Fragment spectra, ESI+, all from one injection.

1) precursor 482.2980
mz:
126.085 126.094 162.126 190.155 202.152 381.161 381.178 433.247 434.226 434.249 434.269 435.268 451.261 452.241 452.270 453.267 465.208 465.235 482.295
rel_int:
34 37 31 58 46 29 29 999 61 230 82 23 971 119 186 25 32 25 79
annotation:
- - - [C8H20N3O2+] - - - [C27H33N2O3+ loss of CH7NO] - - - - [C27H35N2O4+ loss of CH5N] - - - - - -
Annotation?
Ion formula probably C28H40N3O4+. (p = 0.58). RT = 5.5 min.
Ranked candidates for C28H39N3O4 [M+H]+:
0.34 Citrinadin B, CNC12CN3C(C)CCCC3CC1(O)C(C)(C)C1(C2)C(=O)Nc2c(C(=O)C3OC3(C)C)cccc21
0.66 none of these

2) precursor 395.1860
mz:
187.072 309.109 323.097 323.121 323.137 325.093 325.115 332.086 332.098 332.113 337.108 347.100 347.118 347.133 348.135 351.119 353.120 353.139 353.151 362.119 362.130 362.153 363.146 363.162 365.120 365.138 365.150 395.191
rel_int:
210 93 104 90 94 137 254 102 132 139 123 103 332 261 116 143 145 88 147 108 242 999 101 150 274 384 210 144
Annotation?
Ion formula probably C24H27O5+. Some main peaks are unassigned, so the spectrum may be mixed. RT = 5.6 min

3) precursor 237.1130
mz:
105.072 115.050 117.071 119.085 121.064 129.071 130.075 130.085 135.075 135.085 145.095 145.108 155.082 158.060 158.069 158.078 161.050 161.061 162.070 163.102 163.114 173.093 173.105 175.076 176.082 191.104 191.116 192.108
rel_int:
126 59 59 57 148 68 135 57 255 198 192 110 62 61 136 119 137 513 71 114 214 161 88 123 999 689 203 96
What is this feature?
The ion is C13H17O4+. RT = 5.7 min

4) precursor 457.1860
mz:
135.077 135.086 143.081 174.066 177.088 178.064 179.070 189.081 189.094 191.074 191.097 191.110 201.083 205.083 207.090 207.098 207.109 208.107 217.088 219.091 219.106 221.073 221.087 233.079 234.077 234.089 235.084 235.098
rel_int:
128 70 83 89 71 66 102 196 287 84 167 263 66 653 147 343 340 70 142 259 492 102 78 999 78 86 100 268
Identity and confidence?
The ion is C25H29O8+. This scan alone may not settle the call. Some main peaks are unassigned, so the spectrum may be mixed. RT = 7.3 min

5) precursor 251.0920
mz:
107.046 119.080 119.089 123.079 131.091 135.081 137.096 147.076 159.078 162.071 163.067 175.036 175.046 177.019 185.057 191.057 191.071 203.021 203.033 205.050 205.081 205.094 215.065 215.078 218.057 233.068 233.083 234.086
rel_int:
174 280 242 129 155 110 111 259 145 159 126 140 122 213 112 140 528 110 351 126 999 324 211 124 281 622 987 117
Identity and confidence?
Likely formula C13H14O5 ([M+H]+, ion C13H15O5+). Some main peaks are unassigned, so the spectrum may be mixed. RT = 7.3 min

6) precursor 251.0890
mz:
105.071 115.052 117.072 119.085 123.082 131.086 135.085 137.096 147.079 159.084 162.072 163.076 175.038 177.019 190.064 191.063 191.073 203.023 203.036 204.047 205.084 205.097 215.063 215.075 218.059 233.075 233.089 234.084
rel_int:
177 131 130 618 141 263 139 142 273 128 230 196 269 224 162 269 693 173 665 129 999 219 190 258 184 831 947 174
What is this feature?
Likely formula C13H14O5 ([M+H]+, ion C13H15O5+). RT = 7.6 min

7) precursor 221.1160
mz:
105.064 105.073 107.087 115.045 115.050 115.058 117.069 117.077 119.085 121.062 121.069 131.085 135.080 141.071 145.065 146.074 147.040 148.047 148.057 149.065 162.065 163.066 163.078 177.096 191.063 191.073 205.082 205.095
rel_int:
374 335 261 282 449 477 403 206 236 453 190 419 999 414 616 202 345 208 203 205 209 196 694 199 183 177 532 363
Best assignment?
Ion formula probably C13H17O3+. Some main peaks are unassigned, so the spectrum may be mixed. RT = 7.9 min

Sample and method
Study organism: Fungi
Acquired on: Xevo G2-S QTof
Run details: extract: ethyl acetate (100%), C18 solid phase extraction; medium: solid medium; method: Xevo G2-S QTof, reverse phase C18, ESI positive; material: fungal culture extract
Data set: Fungi from Brazilian Amazon
